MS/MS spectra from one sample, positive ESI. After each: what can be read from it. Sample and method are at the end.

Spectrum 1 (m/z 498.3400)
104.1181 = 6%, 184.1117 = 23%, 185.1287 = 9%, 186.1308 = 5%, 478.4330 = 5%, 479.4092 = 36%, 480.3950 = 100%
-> Ion formula probably C27H48NO7+. A better scan would help confirm this. Much of the strong signal is not assigned to this ion. tR 462 s.

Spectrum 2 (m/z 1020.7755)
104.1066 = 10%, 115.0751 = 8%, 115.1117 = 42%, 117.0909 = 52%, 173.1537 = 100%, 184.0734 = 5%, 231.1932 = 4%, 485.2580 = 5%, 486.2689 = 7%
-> Ion formula probably C52H110NO17+. Estimated probability 0.64. tR 473 s.
Candidates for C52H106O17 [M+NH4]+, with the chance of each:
CCCCOCC(C)OCC(C)OCC(C)OCC(C)OCC(C)OCC(C)OCC(C)OCC(C)OCC(C)OCC(C)OCC(C)OCC(C)OCC(C)OCC(C)OCC(C)OCC(C)O: 0.48
something else: 0.52
Assigned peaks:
115.0751 C6H11O2+
115.1117 C7H15O+
117.0909 C6H13O2+
173.1537 C10H21O2+
485.2580 C21H41O12+
486.2689 C24H40NO9+

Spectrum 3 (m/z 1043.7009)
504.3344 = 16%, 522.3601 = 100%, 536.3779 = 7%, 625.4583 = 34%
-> The ion is C52H105N2O14P2+. A better scan would help confirm this. Much of the strong signal is not assigned to this ion. tR 471 s.

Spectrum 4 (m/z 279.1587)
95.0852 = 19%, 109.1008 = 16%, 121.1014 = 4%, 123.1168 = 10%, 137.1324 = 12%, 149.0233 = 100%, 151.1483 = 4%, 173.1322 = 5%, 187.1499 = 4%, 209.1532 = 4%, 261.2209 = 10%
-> Ion C16H23O4+, likely [M+H]+ of C16H22O4; structure open. Likely class: Benzene and substituted derivatives. Estimated probability 0.99. tR 504 s.
Candidates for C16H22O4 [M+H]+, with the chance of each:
Dibutyl phthalate, CCCCOC(=O)c1ccccc1C(=O)OCCCC: 0.30
Diisobutyl phthalate, CC(C)COC(=O)c1ccccc1C(=O)OCC(C)C: 0.10
MEHP, CCCCC(CC)COC(=O)c1ccccc1C(=O)O: 0.04
something else: 0.56
Assigned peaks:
95.0852 C7H11+
109.1008 C8H13+
121.1014 C9H13+
123.1168 C9H15+
137.1324 C10H17+
149.0233 C8H5O3+
151.1483 C11H19+
173.1322 C13H17+
209.1532 C13H21O2+ (loss of C3H2O2)

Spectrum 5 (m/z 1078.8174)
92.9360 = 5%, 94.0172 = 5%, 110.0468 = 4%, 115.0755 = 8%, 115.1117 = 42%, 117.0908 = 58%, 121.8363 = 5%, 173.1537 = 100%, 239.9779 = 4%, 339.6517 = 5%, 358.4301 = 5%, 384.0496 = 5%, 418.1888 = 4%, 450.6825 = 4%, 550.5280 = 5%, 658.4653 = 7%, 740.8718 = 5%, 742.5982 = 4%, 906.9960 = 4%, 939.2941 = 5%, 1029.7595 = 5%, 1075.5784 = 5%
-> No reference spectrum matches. No confident formula. By mass alone: 173.1537 C10H21O2+, 117.0908 C6H13O2+, 115.1117 C7H15O+, 115.0755 C6H11O2+. tR 491 s.

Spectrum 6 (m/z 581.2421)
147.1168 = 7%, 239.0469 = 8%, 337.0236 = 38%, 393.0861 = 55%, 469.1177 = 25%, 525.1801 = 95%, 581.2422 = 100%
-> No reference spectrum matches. No confident formula. Losses from the precursor: C4H8 to 525.1801. By mass alone: 147.1168 C11H15+. tR 491 s.

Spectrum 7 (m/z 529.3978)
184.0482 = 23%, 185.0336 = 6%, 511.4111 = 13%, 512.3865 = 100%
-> Ion formula probably C32H53N2O4+. A better scan would help confirm this. Much of the strong signal is not assigned to this ion. tR 469 s.

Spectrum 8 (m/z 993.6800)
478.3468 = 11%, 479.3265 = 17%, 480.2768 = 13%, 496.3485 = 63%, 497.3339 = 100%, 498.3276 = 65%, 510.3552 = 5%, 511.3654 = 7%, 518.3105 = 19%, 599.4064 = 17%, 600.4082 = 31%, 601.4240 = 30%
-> Ion formula probably C48H101N2O14P2+. The selected precursor is its M+2 isotope peak. Estimated probability 0.51. tR 465 s.

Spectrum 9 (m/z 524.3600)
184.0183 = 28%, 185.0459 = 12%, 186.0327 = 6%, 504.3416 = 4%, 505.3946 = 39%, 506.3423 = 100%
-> Ion formula probably C26H53NO7P+. The selected precursor is its M+2 isotope peak. tR 470 s.

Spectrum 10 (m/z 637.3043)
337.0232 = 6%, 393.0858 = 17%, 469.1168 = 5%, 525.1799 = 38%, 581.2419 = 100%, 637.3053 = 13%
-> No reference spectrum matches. Candidate ion formulas, none certain: C29H49O15+ (96% of fragment height); C27H50NaO15+ (100% of fragment height). Top candidate: [M+H]+ of C29H48O15. Under C29H49O15+: fragment formulas: 581.2419 C25H41O15+, 525.1799 C21H33O15+, 469.1168 C17H25O15+, 393.0858 C11H21O15+, 337.0232 C7H13O15+. Losses from the precursor: C4H8 to 581.2419. tR 503 s.

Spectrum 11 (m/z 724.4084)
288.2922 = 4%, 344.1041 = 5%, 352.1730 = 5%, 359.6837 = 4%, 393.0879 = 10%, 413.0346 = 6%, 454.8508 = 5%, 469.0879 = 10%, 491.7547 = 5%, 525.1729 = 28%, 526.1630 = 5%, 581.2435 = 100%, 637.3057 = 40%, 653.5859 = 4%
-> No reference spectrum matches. Candidate ion formulas, none certain: C34H62NO15+ (45% of fragment height). tR 481 s.

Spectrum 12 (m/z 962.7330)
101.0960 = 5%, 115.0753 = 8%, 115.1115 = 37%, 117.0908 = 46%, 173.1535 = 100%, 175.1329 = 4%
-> Ion formula probably C49H104NO16+. Estimated probability 0.50. tR 464 s.
Candidates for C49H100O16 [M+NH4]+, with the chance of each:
CCCCOCC(C)OCC(C)OCC(C)OCC(C)OCC(C)OCC(C)OCC(C)OCC(C)OCC(C)OCC(C)OCC(C)OCC(C)OCC(C)OCC(C)OCC(C)O (in silico): 0.13
something else: 0.87
Assigned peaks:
101.0960 C6H13O+
115.0753 C6H11O2+
115.1115 C7H15O+
117.0908 C6H13O2+
173.1535 C10H21O2+
175.1329 C9H19O3+

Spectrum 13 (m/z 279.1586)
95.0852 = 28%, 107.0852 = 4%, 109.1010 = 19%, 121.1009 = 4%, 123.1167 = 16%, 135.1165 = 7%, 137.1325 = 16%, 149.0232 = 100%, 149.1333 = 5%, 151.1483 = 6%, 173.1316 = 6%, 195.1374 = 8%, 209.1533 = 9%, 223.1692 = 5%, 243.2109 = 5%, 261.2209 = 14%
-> Ion C16H23O4+, likely [M+H]+ of C16H22O4; structure open. Likely class: Benzene and substituted derivatives. Estimated probability 0.99. tR 494 s.
Candidates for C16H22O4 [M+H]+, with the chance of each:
Dibutyl phthalate, CCCCOC(=O)c1ccccc1C(=O)OCCCC: 0.30
Diisobutyl phthalate, CC(C)COC(=O)c1ccccc1C(=O)OCC(C)C: 0.10
MEHP, CCCCC(CC)COC(=O)c1ccccc1C(=O)O: 0.04
something else: 0.56
Assigned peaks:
95.0852 C7H11+
107.0852 C8H11+
109.1010 C8H13+
121.1009 C9H13+
123.1167 C9H15+
135.1165 C10H15+
137.1325 C10H17+
149.0232 C8H5O3+
149.1333 C11H17+
151.1483 C11H19+
173.1316 C13H17+
195.1374 C12H19O2+ (loss of C4H4O2)
209.1533 C13H21O2+ (loss of C3H2O2)
223.1692 C14H23O2+ (loss of C2O2)

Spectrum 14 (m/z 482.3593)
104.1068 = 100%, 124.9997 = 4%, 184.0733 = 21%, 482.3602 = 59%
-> Probably LPC O-16:0, C24H52NO6P, as [M+H]+. Estimated probability 0.84. tR 497 s.
Assigned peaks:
104.1068 C5H14NO+
124.9997 C2H6O4P+
184.0733 C5H15NO4P+
482.3602 precursor

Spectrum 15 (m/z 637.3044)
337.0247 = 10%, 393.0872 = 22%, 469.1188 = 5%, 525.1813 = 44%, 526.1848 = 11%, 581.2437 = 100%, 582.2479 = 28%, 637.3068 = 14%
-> Ion formula probably C33H51O8P2+. Estimated probability 0.58. tR 476 s.
Candidates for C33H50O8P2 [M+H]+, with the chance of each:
CC(C)(C)c1ccc(OP2(=O)OCC3(CO2)COP(=O)(Oc2ccc(C(C)(C)C)cc2C(C)(C)C)OC3)c(C(C)(C)C)c1: 0.47
something else: 0.53
Assigned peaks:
393.0872 C15H23O8P2+
469.1188 C21H27O8P2+
525.1813 C25H35O8P2+
581.2437 C29H43O8P2+ (loss of C4H8)
637.3068 precursor

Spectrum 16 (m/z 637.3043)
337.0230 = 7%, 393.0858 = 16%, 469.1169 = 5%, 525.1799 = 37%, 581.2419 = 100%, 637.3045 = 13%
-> Ion formula probably C33H51O8P2+. Another ion of the same compound would help confirm this. Estimated probability 0.69. tR 492 s.
Assigned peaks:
337.0230 C11H15O8P2+
393.0858 C15H23O8P2+
469.1169 C21H27O8P2+
525.1799 C25H35O8P2+
581.2419 C29H43O8P2+ (loss of C4H8)
637.3045 precursor

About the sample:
Instrument: LTQ Velos ETD
Study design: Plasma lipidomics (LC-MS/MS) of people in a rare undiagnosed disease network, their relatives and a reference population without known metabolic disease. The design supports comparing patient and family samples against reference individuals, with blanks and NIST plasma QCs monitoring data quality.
Run type: pooled QC
Method: LC-MS/MS lipidomics positive mode
Title: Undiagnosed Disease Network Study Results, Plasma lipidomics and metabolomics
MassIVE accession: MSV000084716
